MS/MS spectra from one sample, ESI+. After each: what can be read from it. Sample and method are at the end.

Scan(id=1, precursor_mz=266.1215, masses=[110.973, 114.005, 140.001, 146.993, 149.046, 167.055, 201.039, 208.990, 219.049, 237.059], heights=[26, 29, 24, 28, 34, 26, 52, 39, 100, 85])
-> No confident formula. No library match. Eluted at 325 s.

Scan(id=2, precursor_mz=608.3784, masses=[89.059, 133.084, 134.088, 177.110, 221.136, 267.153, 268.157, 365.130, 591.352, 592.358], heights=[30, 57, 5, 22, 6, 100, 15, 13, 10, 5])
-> Ion formula C26H58NO14+; adduct and structure open. Much of the strong signal is not assigned to this ion. Eluted at 203 s.

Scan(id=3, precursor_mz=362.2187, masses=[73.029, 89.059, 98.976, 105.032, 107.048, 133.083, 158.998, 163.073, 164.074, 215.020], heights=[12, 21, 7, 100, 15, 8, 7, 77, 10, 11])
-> By mass alone: 89.059 C4H9O2+, 73.029 C3H5O2+. No confident formula. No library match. Eluted at 216 s.

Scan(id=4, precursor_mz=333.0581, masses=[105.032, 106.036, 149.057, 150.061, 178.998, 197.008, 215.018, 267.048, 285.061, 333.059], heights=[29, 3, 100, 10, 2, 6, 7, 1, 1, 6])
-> Candidate ion formulas, none certain: C12H17N2O5S2+ 0.09. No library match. Eluted at 232 s.

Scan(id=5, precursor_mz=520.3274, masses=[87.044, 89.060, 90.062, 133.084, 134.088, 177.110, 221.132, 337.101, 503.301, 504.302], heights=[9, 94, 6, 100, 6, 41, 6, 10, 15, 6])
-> Likely undecaethylene glycol, OCCOCCOCCOCCOCCOCCOCCOCCOCCOCCOCCO (C22H46O12, [M+NH4]+). Class: Organooxygen compounds. A better scan would help confirm this. (p = 0.74). Eluted at 193 s.
Peak assignments: 503.301 C22H47O12+ (NH3 lost) | 221.132 C17H17+ | 177.110 C8H17O4+ (piece *CCOCCOCCOCCO) | 133.084 C6H13O3+ (piece *CCOCCOCCO) | 89.060 C4H9O2+ (piece *CCOCCO) | 87.044 C4H7O2+
Structure candidates for C22H46O12 [M+NH4]+, most likely first: undecaethylene glycol, OCCOCCOCCOCCOCCOCCOCCOCCOCCOCCOCCO 74% | something else 26%

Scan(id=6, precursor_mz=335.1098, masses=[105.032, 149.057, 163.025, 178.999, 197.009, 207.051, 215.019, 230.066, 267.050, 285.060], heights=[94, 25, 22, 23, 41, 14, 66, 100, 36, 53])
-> Likely metal adduct ion. (p = 0.52). Eluted at 225 s.

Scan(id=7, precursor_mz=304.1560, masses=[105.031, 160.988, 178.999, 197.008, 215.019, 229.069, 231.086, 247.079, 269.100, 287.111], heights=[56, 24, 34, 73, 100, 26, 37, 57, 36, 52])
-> Reads as calcium adduct ion (CaC16H26NO2+). (p = 0.56). Eluted at 281 s.

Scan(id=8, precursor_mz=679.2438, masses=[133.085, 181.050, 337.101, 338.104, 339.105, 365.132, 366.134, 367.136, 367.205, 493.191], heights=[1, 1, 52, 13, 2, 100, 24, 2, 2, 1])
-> Ion formula probably C38H40NaO10+. Another ion of the same compound would help confirm this. (p = 0.85). Eluted at 210 s.

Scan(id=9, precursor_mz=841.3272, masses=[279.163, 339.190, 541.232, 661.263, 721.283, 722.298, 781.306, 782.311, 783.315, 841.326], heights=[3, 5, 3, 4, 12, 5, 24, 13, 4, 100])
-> Neutral losses: C2H4O2 to 781.306, C6H12O6 to 661.263. No confident formula. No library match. Eluted at 343 s.

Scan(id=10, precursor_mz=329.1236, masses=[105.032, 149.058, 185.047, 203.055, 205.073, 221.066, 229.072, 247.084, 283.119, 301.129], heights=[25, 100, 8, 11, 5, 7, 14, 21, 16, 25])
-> Neutral losses: CO to 301.129, CH2O2 to 283.119, C6H12O6 to 149.058. Candidate ion formulas, none certain: C16H17N4O4+ 0.45. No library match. Eluted at 205 s.

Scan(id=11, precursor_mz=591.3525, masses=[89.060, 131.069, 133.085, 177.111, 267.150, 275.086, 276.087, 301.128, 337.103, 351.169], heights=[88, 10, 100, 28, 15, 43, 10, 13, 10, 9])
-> Likely HO-PEG13-OH, OCCOCCOCCOCCOCCOCCOCCOCCOCCOCCOCCOCCOCCO (C26H54O14, [M+H]+). A better scan would help confirm this. (p = 0.77). Eluted at 203 s.
Peak assignments: 301.128 C14H21O7+ | 177.111 C8H17O4+ (piece *CCOCCOCCOCCO) | 133.085 C6H13O3+ (piece *CCOCCOCCO) | 131.069 C6H11O3+ | 89.060 C4H9O2+ (piece *CCOCCO)
Structure candidates for C26H54O14 [M+H]+, most likely first: HO-PEG13-OH, OCCOCCOCCOCCOCCOCCOCCOCCOCCOCCOCCOCCOCCO 77% | something else 23%

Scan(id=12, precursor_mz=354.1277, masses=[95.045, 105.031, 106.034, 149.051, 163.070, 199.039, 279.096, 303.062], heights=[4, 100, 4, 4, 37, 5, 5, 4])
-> Ion formula probably C18H21NNaO5+. Another ion of the same compound would help confirm this. (p = 0.52). Eluted at 409 s.
Peak assignments: 279.096 C16H16NaO3+ (C2H5NO2 lost) | 105.031 C5H6NaO+ | 95.045 C4H8NaO+

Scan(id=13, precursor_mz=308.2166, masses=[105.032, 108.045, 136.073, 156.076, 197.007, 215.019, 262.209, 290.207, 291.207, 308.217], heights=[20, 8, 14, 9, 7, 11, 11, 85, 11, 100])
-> Neutral losses: H2O to 290.207. No confident formula. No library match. Eluted at 255 s.

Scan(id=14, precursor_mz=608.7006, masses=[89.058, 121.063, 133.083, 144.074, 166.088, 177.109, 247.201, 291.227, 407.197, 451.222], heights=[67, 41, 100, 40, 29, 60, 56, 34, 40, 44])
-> By mass alone: 89.058 C4H9O2+. No confident formula. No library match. Eluted at 413 s.

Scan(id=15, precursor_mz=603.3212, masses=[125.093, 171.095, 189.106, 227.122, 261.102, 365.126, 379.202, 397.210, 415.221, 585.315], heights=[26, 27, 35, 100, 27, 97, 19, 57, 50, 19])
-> Neutral losses: H2O to 585.315. No confident formula. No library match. Eluted at 349 s.

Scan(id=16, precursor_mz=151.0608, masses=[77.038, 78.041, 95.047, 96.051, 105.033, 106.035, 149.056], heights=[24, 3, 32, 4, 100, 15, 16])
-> Ion C6H7N4O+, likely [M+H]+ of C6H6N4O; structure open. A better scan would help confirm this. (p = 0.81). Eluted at 361 s.

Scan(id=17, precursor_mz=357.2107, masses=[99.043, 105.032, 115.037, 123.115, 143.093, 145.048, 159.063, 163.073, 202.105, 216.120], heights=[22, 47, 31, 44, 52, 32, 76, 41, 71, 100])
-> Reads as magnesium adduct ion (MgC17H34N2O2Cl+). (p = 0.51). Eluted at 209 s.

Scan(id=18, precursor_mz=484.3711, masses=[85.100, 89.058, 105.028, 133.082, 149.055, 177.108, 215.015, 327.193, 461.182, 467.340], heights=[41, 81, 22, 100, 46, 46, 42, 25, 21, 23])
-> By mass alone: 89.058 C4H9O2+, 85.100 C6H13+. No confident formula. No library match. Eluted at 384 s.

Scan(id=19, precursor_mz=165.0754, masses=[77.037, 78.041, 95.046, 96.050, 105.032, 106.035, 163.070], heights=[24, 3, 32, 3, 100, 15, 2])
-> Candidate ion formulas, none certain: C7H9N4O+ 0.25. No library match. Eluted at 407 s.

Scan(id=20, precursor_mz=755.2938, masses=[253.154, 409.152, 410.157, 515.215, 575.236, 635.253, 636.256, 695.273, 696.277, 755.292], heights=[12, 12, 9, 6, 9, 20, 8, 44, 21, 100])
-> Neutral losses: C2H4O2 to 695.273, C6H12O6 to 575.236. No confident formula. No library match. Eluted at 332 s.

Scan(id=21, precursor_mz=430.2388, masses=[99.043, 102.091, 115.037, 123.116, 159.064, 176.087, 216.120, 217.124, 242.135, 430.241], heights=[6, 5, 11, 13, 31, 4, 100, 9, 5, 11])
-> Ion formula C21H36NO8+; adduct and structure open. Much of the strong signal is not assigned to this ion. Eluted at 206 s.

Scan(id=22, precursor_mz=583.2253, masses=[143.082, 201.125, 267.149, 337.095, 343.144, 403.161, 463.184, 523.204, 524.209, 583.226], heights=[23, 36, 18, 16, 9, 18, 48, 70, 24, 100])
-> Neutral losses: C2H4O2 to 523.204, C6H12O6 to 403.161. No confident formula. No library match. Eluted at 303 s.

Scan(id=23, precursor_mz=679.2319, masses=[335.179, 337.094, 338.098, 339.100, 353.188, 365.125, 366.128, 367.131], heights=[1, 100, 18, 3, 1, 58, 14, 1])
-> Candidate ion formulas, none certain: C43H35O8+ 0.11. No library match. Eluted at 397 s.

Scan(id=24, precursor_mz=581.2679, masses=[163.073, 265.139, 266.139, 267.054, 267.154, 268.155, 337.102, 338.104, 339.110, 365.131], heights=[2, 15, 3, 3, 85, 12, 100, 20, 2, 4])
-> Ion formula probably C31H42NaO9+. A better scan would help confirm this. Much of the strong signal is not assigned to this ion. Eluted at 192 s.

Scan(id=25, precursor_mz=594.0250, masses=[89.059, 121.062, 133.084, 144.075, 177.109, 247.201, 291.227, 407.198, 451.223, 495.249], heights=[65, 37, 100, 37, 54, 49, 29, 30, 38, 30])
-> By mass alone: 89.059 C4H9O2+. No confident formula. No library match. Eluted at 413 s.

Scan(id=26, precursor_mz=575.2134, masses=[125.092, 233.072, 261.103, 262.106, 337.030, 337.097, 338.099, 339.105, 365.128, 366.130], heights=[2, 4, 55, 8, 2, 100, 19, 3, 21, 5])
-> Candidate ion formulas, none certain: C33H37O5P2+ 0.12. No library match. Eluted at 334 s.

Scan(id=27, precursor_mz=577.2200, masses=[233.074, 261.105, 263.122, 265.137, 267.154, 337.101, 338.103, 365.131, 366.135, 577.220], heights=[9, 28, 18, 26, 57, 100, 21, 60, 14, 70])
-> Ion formula C27H38NaO12+; adduct and structure open. Another ion of the same compound would help confirm this. Much of the strong signal is not assigned to this ion. Eluted at 209 s.

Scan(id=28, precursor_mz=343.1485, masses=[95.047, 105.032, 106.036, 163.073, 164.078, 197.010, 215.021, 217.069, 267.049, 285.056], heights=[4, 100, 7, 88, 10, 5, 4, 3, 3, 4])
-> Candidate ion formulas, none certain: C15H23N2O7+ 0.09. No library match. Eluted at 245 s.

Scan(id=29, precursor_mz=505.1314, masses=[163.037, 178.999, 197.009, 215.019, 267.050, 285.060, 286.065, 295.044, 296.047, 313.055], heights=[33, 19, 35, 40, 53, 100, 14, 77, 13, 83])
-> Candidate ion formulas, none certain: C19H25N2O14+ 0.22. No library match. Eluted at 226 s.

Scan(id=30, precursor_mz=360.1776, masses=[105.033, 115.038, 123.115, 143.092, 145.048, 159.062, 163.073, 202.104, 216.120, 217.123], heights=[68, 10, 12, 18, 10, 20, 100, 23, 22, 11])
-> Ion formula C20H26NO5+; adduct and structure open. A better scan would help confirm this. Much of the strong signal is not assigned to this ion. Eluted at 210 s.

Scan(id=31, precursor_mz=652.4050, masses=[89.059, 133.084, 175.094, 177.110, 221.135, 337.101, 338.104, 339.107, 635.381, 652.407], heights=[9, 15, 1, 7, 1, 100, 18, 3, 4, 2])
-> Ion formula probably C28H62NO15+. Eluted at 208 s.

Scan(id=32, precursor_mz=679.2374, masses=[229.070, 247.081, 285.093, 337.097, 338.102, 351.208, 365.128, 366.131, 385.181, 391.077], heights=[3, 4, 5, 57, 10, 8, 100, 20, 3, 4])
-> Candidate ion formulas, none certain: C36H39O13+ 0.19; C34H40NaO13+ 0.12. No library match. Eluted at 297 s.

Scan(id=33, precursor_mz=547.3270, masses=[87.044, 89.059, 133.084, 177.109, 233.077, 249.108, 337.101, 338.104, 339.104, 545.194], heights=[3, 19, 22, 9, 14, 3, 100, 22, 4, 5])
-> Tentatively dodecaethylene glycol, OCCOCCOCCOCCOCCOCCOCCOCCOCCOCCOCCOCCO (C24H50O13, [M+H]+). A better scan would help confirm this. (p = 0.59). Eluted at 198 s.
Peak assignments: 337.101 C9H21O13+ | 133.084 C6H13O3+ | 89.059 C4H9O2+
Structure candidates for C24H50O13 [M+H]+, most likely first: dodecaethylene glycol, OCCOCCOCCOCCOCCOCCOCCOCCOCCOCCOCCOCCO 59% | something else 41%

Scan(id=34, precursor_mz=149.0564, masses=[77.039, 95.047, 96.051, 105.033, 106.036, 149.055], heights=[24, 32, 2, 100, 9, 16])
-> Ion formula probably C4H9N2O4+. Possibly formed in the source. Much of the strong signal is not assigned to this ion. Eluted at 276 s.

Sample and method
Source: Homo sapiens
MS platform: maXis
Preparation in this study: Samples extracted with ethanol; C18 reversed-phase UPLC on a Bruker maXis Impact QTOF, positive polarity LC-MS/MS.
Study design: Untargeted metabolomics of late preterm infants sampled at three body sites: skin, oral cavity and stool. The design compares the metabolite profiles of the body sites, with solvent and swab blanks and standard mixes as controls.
Material: oral cavity swab
Method: C18 RP-UPLC maXis Impact positive mode
Clinical group: healthy late preterm infant
